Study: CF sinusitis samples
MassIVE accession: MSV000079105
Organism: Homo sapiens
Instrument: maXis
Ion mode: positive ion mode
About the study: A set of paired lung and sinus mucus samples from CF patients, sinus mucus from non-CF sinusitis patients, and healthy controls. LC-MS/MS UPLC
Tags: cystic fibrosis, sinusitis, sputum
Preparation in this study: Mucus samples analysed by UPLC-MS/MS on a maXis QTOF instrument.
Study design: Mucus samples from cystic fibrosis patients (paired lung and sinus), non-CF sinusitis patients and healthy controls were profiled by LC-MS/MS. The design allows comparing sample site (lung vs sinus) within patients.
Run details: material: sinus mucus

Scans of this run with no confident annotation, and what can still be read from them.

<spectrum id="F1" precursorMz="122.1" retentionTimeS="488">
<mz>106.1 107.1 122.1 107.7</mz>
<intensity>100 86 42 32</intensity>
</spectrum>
Ion formula probably C8H12N+. A better scan would help confirm this.

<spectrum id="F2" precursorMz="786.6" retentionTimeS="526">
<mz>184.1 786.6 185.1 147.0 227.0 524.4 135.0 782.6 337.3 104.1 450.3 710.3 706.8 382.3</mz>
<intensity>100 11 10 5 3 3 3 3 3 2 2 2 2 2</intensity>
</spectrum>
Ion formula probably C44H85NO8P+. A better scan would help confirm this. Confidence 0.69.

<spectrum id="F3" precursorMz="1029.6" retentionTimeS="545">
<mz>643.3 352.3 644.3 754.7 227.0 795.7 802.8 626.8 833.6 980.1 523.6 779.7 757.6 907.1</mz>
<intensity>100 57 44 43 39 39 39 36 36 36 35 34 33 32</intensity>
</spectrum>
Ion formula probably C52H94NaO18+. Another ion of the same compound would help confirm this.

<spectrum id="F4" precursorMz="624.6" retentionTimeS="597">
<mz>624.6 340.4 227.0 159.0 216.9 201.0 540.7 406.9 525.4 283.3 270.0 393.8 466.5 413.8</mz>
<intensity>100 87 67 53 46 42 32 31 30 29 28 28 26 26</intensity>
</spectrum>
Ion formula probably C40H82NO3+. A better scan would help confirm this.
